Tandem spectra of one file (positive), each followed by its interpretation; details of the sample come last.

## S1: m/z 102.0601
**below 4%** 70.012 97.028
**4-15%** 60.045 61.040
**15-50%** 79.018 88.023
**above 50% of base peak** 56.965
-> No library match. No confident formula. The spectrum may be mixed. Eluted at 8.6 min. Energy setting: 40.

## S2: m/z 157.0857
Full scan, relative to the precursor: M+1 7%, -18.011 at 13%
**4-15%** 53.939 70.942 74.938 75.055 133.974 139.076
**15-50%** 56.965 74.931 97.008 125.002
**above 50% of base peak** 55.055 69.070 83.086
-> The ion is C8H13O3+. This scan alone may not settle the call. Eluted at 8.6 min. Energy setting: 40.
Candidates, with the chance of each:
- Suberic acid, O=C(O)CCCCCCC(=O)O as [M+H-H2O]+: 0.17
- 3,3,5-trimethyloxane-2,6-dione, CC1CC(C)(C)C(=O)OC1=O as [M+H]+: 0.07
- 3-ethyl-3-methyloxane-2,6-dione, CCC1(C)CCC(=O)OC1=O as [M+H]+: 0.06
- 3,3-dimethyloxepane-2,7-dione, CC1(C)CCCC(=O)OC1=O as [M+H]+: 0.06
- something else: 0.64
Peak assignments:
- m/z 55.055 C4H7+
- m/z 69.070 C5H9+ (C3H4O3 lost)
- m/z 83.086 C6H11+ (C2H2O3 lost)
- m/z 139.076 C8H11O2+ (H2O lost)

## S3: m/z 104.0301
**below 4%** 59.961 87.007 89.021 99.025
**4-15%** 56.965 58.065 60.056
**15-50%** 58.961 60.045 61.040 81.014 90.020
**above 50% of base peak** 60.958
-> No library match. No confident formula. Eluted at 8.5 min. Energy setting: 40.

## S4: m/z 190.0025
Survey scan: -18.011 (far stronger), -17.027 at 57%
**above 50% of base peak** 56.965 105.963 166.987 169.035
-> Likely inorganic or metal-containing ion. Eluted at 8.5 min. Energy setting: 40.

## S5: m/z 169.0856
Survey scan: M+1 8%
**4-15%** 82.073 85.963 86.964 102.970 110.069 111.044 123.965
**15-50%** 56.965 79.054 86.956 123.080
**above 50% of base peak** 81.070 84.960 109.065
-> Likely formula C9H12O3 ([M+H]+, ion C9H13O3+). Eluted at 8.7 min. Energy setting: 40.
Candidates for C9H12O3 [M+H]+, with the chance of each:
- 3-methyl-2-(3-oxobutyl)-2H-furan-5-one, CC(=O)CCC1OC(=O)C=C1C: 0.18
- 3,5-dimethyl-5-(2-oxopropyl)furan-2-one, CC(=O)CC1(C)C=C(C)C(=O)O1: 0.14
- CC(=O)CCC1=C(C)COC1=O (in silico): 0.07
- CC(=O)CC1OC(=O)C(C)=C1C (in silico): 0.03
- something else: 0.58
Peak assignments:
- m/z 79.054 C6H7+ (C3H6O3 lost)
- m/z 81.070 C6H9+ (C3H4O3 lost)
- m/z 109.065 C7H9O+ (C2H4O2 lost)
- m/z 111.044 C6H7O2+ (C3H6O lost)
- m/z 123.080 C8H11O+ (CH2O2 lost)

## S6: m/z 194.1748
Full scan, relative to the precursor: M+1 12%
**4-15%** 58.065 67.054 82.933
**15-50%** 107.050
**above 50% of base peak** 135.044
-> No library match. No confident formula. Eluted at 8.8 min. Energy setting: 40.

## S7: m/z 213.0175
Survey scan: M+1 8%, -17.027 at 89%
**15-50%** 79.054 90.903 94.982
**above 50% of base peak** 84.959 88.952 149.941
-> Likely inorganic or metal-containing ion. Eluted at 8.5 min. Energy setting: 40.

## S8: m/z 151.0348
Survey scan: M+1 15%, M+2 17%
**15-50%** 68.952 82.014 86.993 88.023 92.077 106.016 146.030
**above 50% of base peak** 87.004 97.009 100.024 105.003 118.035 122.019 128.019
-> Likely magnesium adduct ion: MgC5H7N2O2+. Eluted at 8.6 min. Energy setting: 40.

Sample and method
Source: Canis lupus familiaris
MS platform: Thermo Q Exactive Orbitrap
Material: serum
This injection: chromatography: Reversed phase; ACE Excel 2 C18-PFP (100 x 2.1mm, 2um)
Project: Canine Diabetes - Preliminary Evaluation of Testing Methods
